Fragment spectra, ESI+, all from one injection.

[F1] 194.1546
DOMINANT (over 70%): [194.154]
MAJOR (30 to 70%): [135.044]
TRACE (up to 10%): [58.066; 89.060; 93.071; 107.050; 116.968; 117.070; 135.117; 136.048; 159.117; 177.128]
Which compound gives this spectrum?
Likely formula C12H19NO ([M+H]+, ion C12H20NO+). It comes off at 8.7 min.

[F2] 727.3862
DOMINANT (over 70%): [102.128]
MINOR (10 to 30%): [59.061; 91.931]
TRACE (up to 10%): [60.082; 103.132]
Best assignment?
Small ions: 102.128 C6H16N+, 60.082 C3H10N+, 59.061 C2H7N2+. No confident formula. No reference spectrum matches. It comes off at 8.9 min.

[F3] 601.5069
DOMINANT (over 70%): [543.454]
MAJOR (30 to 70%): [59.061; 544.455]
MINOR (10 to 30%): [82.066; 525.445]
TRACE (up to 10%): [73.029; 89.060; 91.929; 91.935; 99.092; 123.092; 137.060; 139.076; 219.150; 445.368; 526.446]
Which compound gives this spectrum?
Small ions: 82.066 C5H8N+, 59.061 C2H7N2+. No confident formula. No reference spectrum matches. It comes off at 8.9 min.

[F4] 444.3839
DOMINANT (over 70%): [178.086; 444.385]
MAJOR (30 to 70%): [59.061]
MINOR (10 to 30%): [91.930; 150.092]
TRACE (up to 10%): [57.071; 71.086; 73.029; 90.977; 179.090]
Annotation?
Small ions: 73.029 C3H5O2+, 59.061 C2H7N2+. No confident formula. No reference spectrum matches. It comes off at 8.7 min.

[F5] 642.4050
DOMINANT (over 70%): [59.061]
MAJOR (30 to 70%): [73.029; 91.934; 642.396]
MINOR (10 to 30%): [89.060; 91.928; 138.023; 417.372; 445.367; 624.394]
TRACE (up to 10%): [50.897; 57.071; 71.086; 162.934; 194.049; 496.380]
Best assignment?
Small ions: 89.060 C4H9O2+, 73.029 C3H5O2+, 71.086 C5H11+, 59.061 C2H7N2+, 57.071 C4H9+. Often a marker: 89.060 (polyethylene glycol unit); isomers are possible. No confident formula. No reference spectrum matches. It comes off at 8.7 min.

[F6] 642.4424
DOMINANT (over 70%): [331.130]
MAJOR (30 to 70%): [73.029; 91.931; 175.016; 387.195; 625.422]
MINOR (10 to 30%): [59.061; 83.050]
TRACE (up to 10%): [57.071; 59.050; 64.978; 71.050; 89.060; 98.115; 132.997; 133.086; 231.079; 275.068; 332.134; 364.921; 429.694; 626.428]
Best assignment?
Mass differences fit NH3 to 625.422. Small ions: 73.029 C3H5O2+, 59.061 C2H7N2+, 59.050 C3H7O+, 57.071 C4H9+. No confident formula. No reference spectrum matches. It comes off at 8.8 min.

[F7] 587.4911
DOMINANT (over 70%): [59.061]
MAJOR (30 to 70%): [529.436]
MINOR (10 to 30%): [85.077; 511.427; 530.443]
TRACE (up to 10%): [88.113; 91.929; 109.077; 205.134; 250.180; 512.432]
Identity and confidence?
Small ions: 109.077 C6H9N2+, 88.113 C5H14N+, 85.077 C4H9N2+, 59.061 C2H7N2+. No confident formula. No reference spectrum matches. It comes off at 8.7 min.

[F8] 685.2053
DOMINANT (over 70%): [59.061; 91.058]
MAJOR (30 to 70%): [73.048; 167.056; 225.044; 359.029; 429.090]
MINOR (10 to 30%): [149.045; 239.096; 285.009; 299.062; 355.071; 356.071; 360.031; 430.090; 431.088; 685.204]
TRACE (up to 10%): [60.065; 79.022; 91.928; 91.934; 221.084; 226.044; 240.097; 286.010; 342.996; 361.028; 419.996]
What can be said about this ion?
Reads as siloxane background ion. It comes off at 8.9 min.

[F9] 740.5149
DOMINANT (over 70%): [282.280 [C18H36NO+]]
MAJOR (30 to 70%): [116.144 [C7H18N+]]
MINOR (10 to 30%): [91.929; 283.283; 361.274 [C23H37O3+]]
TRACE (up to 10%): [59.061; 74.097]
What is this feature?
Tentatively CCC=CCC=CCC=CCC=CCCCCCCC(=O)OCC(O)COP(=O)(O)OCCNC(=O)CCCCCCCCCCCCCCC or a related isomer (C41H74NO8P, [M+H]+). Class: Glycerophospholipids. It comes off at 8.9 min.
Possible structures for C41H74NO8P [M+H]+ (probability): CCC=CCC=CCC=CCC=CCCCCCCC(=O)OCC(O)COP(=O)(O)OCCNC(=O)CCCCCCCCCCCCCCC: 54%; other: 46%

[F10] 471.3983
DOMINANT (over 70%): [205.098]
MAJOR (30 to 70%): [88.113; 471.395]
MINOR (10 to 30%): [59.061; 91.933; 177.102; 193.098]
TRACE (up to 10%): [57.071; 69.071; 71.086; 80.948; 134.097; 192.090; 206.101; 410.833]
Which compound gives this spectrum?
Small ions: 88.113 C5H14N+, 59.061 C2H7N2+. No confident formula. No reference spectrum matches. It comes off at 8.9 min.

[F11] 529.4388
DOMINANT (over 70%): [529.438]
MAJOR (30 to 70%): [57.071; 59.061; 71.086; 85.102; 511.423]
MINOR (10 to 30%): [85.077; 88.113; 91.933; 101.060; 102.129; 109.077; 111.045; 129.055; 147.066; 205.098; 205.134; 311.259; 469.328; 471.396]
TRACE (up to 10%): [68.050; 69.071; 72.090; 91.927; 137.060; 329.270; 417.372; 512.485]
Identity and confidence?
Small ions: 109.077 C6H9N2+, 102.129 C6H16N+, 88.113 C5H14N+, 85.102 C6H13+, 85.077 C4H9N2+, 71.086 C5H11+, 69.071 C5H9+, 68.050 C4H6N+, 59.061 C2H7N2+, 57.071 C4H9+. Ranked ion formulas (unconfirmed): C33H57N2O3+, score 0.13. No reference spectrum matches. It comes off at 8.7 min.

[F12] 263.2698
DOMINANT (over 70%): [132.139 [C7H18NO+]]
MINOR (10 to 30%): [86.097 [C5H12N+]; 219.175]
TRACE (up to 10%): [133.142]
Which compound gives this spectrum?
Ion formula probably C14H35N2O2+. It comes off at 8.7 min.

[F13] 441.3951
DOMINANT (over 70%): [59.061]
MAJOR (30 to 70%): [71.086 [C5H11+]; 129.055 [C6H9O3+]]
MINOR (10 to 30%): [57.071 [C4H9+]; 85.102 [C6H13+]; 88.113; 101.060 [C5H9O2+]; 111.045 [C6H7O2+]; 147.066 [C6H11O4+]; 311.259 [C19H35O3+]]
TRACE (up to 10%): [55.055; 80.949; 87.045 [C4H7O2+]; 90.999; 91.930; 99.118 [C7H15+]; 102.128; 175.003; 241.178; 337.845; 377.374]
Identity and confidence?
Likely formula C27H52O4 ([M+H]+, ion C27H53O4+). Class: Fatty Acyls. It comes off at 8.9 min.
Possible structures for C27H52O4 [M+H]+ (probability): CCCCCCCCCCCCCOC(=O)CCCCC(=O)OCCCCCCCC (in silico): 14%; other: 86%

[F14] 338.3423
DOMINANT (over 70%): [338.342 [precursor]]
MAJOR (30 to 70%): [59.061; 69.071 [C5H9+]; 83.086 [C6H11+]]
MINOR (10 to 30%): [57.071 [C4H9+]; 71.086 [C5H11+]; 81.071 [C6H9+]; 91.929; 95.086 [C7H11+]; 97.102 [C7H13+]]
TRACE (up to 10%): [55.055 [C4H7+]; 67.055 [C5H7+]; 85.102 [C6H13+]; 91.935; 107.086 [C8H11+]; 109.101 [C8H13+]; 111.081 [C7H11O+]; 111.118 [C8H15+]; 114.092 [C6H12NO+]; 121.101 [C9H13+]; 123.117 [C9H15+]; 135.117 [C10H15+]; 149.131; 153.022; 163.148 [C12H19+]; 246.944; 303.305 [C22H39+]; 321.317 [C22H41O+]]
Which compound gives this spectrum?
Likely formula C22H43NO ([M+H]+, ion C22H44NO+). It comes off at 8.9 min.

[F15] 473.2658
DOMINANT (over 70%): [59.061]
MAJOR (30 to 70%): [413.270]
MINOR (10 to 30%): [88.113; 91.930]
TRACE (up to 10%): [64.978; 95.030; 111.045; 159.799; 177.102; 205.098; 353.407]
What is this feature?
Small ions: 88.113 C5H14N+, 59.061 C2H7N2+. Ranked ion formulas (unconfirmed): C26H37N2O6+, score 0.17. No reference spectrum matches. It comes off at 8.9 min.

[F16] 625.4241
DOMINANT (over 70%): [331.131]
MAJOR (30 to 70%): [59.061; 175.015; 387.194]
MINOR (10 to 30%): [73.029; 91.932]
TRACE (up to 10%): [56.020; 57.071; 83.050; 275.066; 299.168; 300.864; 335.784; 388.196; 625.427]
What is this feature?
Small ions: 73.029 C3H5O2+, 59.061 C2H7N2+, 57.071 C4H9+. No confident formula. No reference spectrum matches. It comes off at 8.8 min.

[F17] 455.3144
DOMINANT (over 70%): [413.267 [C24H38NaO4+]]
MAJOR (30 to 70%): [414.270]
MINOR (10 to 30%): [59.061; 71.086 [C5H11+]; 88.113; 301.141 [C16H22NaO4+]; 455.313 [precursor]]
TRACE (up to 10%): [57.071 [C4H9+]; 85.102; 101.061 [C5H9O2+]; 129.055 [C6H9O3+]; 189.017; 315.154; 415.273]
What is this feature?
Ion formula probably C27H44NaO4+. It comes off at 8.7 min.
Possible structures for C27H44O4 [M+Na]+ (probability): 1-O-hexadecyl 2-O-propan-2-yl benzene-1,2-dicarboxylate, CCCCCCCCCCCCCCCCOC(=O)c1ccccc1C(=O)OC(C)C: 29%; other: 71%

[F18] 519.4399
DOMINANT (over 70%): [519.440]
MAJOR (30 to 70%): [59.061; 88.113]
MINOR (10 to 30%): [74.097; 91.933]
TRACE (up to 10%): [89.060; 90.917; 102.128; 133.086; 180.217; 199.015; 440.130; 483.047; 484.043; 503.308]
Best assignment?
The ion is C31H60NaO4+. This ion alone may not settle the call. Much of the strong signal is not assigned to this ion. It comes off at 8.8 min.

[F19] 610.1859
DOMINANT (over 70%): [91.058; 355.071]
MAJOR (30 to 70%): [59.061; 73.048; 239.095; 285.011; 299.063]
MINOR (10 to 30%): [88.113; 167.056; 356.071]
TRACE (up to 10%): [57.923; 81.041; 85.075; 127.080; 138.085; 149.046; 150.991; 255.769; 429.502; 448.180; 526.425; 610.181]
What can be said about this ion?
Reads as siloxane background ion. It comes off at 8.7 min.

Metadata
Sample origin: Homo sapiens
Mass spectrometer: Q-Exactive
Preparation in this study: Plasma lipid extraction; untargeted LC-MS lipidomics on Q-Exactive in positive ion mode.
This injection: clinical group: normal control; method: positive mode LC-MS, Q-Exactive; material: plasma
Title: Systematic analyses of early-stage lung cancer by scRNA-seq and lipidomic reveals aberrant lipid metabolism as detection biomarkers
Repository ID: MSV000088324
